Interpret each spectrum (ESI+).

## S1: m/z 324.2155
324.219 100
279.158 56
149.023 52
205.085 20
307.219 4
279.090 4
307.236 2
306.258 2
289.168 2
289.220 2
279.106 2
Neutral losses: C2H7N to 279.158. Ranked ion formulas (unconfirmed): C18H30NO4+, score 0.31. tR 1.2 min.

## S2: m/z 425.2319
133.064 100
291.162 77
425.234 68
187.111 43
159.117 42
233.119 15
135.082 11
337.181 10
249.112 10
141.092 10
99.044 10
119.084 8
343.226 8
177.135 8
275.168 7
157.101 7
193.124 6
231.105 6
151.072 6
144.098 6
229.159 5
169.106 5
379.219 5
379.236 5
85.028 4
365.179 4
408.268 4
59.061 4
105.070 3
Fragments with one fitting formula: 159.117 C12H15+, 157.101 C12H13+, 141.092 C8H13O2+. tR 1.2 min.

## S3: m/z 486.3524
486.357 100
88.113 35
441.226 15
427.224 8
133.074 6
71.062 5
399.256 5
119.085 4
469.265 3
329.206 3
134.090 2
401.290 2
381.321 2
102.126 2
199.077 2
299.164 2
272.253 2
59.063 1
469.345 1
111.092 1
Fragments with one fitting formula: 119.085 C9H11+, 88.113 C5H14N+. tR 1.2 min.

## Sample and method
Organism: Mus musculus
Study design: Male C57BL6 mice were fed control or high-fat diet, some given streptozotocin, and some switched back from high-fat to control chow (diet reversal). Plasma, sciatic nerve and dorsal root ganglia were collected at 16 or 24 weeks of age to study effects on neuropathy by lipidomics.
Strain: C57BL/6
Treatment: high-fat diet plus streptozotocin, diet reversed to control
Material: sciatic nerve
Time: 24 weeks of age
Data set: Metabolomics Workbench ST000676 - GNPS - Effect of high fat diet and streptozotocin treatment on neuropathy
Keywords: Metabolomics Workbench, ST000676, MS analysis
